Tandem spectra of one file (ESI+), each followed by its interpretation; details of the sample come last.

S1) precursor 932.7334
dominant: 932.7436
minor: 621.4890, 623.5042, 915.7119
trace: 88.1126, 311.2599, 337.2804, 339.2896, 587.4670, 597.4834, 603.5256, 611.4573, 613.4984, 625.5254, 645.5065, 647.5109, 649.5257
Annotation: Best ion formula, uncertain: C59H98NO7+. Estimated probability 0.59. Eluted at 9.3 min.
Assigned peaks: 311.2599 = C19H35O3+; 339.2896 = C21H39O3+; 587.4670 = C37H63O5+; 621.4890 = C41H65O4+; 623.5042 = C41H67O4+; 645.5065 = C40H69O6+; 647.5109 = C39H69NO6+•; 915.7119 = C59H95O7+ (NH3 lost); 932.7436 = C59H98NO7+ precursor

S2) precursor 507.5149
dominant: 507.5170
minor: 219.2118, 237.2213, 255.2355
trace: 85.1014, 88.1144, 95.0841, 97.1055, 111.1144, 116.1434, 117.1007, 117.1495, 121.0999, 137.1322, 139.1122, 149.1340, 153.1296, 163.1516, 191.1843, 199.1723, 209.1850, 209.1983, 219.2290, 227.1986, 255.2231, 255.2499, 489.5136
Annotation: C34H67O2+; most likely C34H66O2 as [M+H]+. No structure assigned. Eluted at 9.7 min.

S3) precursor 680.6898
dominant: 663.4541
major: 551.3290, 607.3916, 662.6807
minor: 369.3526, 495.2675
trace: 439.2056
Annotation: Ion formula C44H90NO3+; adduct and structure open. Eluted at 9.4 min.

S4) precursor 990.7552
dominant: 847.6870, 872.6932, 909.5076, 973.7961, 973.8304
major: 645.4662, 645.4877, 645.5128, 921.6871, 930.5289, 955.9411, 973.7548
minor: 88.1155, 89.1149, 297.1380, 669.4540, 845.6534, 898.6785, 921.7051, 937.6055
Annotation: Best ion formula, uncertain: C63H101NNaO6+. This ion alone may not settle the call. Estimated probability 0.57. Eluted at 9.7 min.
Assigned peaks: 297.1380 = C18H19NO3+•; 645.4662 = C44H62NaO2+; 669.4540 = C44H61O5+; 921.6871 = C58H92NNaO6+•; 973.7548 = C63H100NNaO5+•

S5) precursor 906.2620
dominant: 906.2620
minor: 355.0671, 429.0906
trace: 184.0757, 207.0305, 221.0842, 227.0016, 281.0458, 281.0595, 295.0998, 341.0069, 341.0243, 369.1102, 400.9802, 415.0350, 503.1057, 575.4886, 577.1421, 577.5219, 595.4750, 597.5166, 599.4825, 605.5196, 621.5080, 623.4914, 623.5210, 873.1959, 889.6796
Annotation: Likely siloxane background ion. Estimated probability 0.95. Eluted at 9.3 min.

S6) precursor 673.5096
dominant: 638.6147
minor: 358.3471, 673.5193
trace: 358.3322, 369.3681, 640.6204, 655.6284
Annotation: Likely inorganic or metal-containing ion. Estimated probability 0.80. Eluted at 9.2 min.

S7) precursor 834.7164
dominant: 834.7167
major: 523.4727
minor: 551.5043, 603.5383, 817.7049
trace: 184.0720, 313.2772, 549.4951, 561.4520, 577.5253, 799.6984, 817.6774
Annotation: C51H96NO7+; most likely C51H92O7 as [M+NH4]+. No structure assigned. Estimated probability 0.81. Eluted at 9.6 min.
Assigned peaks: 523.4727 = C33H63O4+; 551.5043 = C35H67O4+; 561.4520 = C35H61O5+; 603.5383 = C39H71O4+; 834.7167 = C51H96NO7+ precursor

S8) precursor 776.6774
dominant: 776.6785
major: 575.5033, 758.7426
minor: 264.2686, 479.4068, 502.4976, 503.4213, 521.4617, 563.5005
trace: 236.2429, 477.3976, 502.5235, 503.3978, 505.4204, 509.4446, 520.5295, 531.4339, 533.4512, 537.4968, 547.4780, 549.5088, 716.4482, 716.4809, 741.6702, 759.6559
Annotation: Ion formula C48H90NO6+; adduct and structure open. A better scan would help confirm this. Eluted at 9.6 min.

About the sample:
Organism or sample type: Homo sapiens
Neuropathy: no neuropathy
Clinical group: Diabetic
Method: reversed-phase LC-MS QTOF positive mode
Material: plasma
Dataset: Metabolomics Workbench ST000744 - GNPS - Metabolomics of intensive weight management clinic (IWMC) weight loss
